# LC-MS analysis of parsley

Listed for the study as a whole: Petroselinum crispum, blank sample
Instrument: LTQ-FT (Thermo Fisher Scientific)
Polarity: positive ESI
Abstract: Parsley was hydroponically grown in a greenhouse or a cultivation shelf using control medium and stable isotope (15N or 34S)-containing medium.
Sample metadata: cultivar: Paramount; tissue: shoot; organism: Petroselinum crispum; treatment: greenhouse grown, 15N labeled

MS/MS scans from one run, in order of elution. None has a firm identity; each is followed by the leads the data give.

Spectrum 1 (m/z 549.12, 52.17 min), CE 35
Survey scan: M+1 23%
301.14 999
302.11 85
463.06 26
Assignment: The ion is C25H25O14+. A better scan would help confirm this.

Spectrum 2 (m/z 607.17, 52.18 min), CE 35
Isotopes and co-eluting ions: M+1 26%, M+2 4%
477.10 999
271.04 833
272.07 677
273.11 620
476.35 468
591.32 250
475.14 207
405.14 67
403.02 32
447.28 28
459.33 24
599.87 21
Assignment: The ion is C28H31O15+. A better scan would help confirm this.

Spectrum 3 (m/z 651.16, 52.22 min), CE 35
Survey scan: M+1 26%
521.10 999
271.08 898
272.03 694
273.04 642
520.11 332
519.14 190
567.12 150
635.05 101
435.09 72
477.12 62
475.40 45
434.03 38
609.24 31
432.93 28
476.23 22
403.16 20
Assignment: Likely formula C29H30O17 ([M+H]+, ion C29H31O17+). A better scan would help confirm this.

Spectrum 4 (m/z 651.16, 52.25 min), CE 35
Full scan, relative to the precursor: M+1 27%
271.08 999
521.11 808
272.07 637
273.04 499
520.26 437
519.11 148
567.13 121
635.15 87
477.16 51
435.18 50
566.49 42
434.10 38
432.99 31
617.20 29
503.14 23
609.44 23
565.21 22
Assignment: The ion is C29H31O17+. A better scan would help confirm this.

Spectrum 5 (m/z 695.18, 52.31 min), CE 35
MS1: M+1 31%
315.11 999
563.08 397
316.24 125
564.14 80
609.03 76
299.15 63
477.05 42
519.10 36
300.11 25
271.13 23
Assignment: The ion is C31H35O18+. A better scan would help confirm this.

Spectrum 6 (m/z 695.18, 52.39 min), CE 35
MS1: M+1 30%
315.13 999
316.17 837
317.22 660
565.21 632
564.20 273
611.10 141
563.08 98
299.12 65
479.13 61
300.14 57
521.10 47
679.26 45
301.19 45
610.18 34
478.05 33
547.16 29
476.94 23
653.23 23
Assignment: The ion is C31H35O18+. A better scan would help confirm this.

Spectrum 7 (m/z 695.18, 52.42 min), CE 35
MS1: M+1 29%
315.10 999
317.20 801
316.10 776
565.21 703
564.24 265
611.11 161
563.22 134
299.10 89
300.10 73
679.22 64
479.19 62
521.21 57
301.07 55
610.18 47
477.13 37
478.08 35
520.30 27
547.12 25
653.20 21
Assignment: The ion is C31H35O18+. A better scan would help confirm this.

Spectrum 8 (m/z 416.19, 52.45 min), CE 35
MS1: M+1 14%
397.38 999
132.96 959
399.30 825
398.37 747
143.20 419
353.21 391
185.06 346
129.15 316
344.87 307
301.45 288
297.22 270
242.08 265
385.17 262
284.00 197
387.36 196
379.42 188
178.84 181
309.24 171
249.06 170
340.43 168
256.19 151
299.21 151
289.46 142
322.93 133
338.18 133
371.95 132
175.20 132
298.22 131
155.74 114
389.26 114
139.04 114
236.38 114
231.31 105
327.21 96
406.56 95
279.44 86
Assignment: Best ion formula, uncertain: C19H30NO9+. This spectrum alone may not be enough to confirm it.

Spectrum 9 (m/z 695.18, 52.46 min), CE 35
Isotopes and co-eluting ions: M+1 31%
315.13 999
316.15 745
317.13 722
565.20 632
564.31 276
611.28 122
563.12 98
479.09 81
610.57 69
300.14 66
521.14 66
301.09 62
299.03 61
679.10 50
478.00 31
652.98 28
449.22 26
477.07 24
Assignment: The ion is C31H35O18+. A better scan would help confirm this.

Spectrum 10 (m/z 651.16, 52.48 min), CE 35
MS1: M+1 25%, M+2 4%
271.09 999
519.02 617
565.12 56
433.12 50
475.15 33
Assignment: The ion is C29H31O17+. A better scan would help confirm this.

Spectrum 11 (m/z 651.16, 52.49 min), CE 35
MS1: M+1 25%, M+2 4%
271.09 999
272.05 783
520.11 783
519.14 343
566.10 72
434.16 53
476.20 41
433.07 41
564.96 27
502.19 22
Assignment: The ion is C29H31O17+. A better scan would help confirm this.

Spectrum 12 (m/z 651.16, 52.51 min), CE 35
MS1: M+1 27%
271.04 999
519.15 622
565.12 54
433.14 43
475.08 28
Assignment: The ion is C29H31O17+. A better scan would help confirm this.

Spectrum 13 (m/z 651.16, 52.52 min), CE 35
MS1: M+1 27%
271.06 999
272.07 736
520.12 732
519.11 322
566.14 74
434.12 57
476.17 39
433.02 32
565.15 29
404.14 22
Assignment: The ion is C29H31O17+. A better scan would help confirm this.

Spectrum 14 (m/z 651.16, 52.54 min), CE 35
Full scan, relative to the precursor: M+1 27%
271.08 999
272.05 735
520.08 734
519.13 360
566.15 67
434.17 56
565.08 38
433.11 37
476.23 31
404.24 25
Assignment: The ion is C29H31O17+. A better scan would help confirm this.

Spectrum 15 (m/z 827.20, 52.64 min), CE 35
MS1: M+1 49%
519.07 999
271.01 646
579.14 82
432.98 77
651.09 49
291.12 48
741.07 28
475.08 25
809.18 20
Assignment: The ion is C39H39O20+. A better scan would help confirm this.
